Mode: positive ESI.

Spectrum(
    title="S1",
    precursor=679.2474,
    ions=[(335.184,3.07),(337.103,29.13),(338.112,6.59,"C18H16N3O4+"),(365.135,100.00),(366.145,15.95),(367.137,4.39),(410.322,3.07),(465.250,3.37),(475.982,3.95),(487.070,3.37),(495.041,3.66),(610.805,3.51),(637.515,3.81),(639.710,3.07)]
)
Ion formula probably C35H35N8O5S+. This scan alone may not settle the call. RT 12.5 min.
Ranked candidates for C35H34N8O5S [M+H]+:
  [C-]#[N+]C(=Cc1cc2c(s1)-c1ccc(N(C)CCOC(=O)NCc3ccc(COc4nc(N)nc5nc[nH]c45)cc3)cc1C2(C)C)C(=O)OC 0.13
  COC(=O)C(C#N)=Cc1cc2c(s1)-c1ccc(N(C)CCOC(=O)NCc3ccc(COc4nc(N)nc5nc[nH]c45)cc3)cc1C2(C)C 0.07
  not listed 0.80

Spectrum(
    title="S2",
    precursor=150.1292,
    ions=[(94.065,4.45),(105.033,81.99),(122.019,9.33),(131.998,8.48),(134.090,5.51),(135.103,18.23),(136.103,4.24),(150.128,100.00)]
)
Ion formula probably C10H16N+. RT 12.6 min.

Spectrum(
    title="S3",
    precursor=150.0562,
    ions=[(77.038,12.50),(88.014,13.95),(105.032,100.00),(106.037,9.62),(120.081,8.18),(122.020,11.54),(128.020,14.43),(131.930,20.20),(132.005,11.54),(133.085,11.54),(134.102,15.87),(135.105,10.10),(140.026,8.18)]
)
By mass alone: 77.038 C6H5+. RT 12.7 min.

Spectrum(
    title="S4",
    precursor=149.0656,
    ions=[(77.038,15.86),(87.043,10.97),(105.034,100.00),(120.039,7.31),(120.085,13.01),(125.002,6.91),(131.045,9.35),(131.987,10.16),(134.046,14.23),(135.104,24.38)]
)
No annotation. RT 13.0 min.

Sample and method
Organism or sample type: Homo sapiens
Instrument: maXis
Study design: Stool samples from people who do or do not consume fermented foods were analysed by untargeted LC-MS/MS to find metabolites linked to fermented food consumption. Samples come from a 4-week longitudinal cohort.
Run details: material: feces
Title: Danone fermentation study
